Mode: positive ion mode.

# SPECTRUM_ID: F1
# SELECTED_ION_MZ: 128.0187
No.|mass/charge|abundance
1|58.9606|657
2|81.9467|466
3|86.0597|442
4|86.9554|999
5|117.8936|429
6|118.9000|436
Likely inorganic or metal-containing ion. A better scan would help confirm this. Estimated probability 0.78. The spectrum may be mixed. tR 863 s. Energy setting: 35.

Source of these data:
Species: Homo sapiens
Mass spectrometer: Obitrap ID-X Tribrid
Material: tibial bone
Method: HILIC, positive ESI, metabolomics
Clinical group: deceased body donor
Decomposition stage: Fresh
Time: 2-10 days (fresh, pre-placement)
Data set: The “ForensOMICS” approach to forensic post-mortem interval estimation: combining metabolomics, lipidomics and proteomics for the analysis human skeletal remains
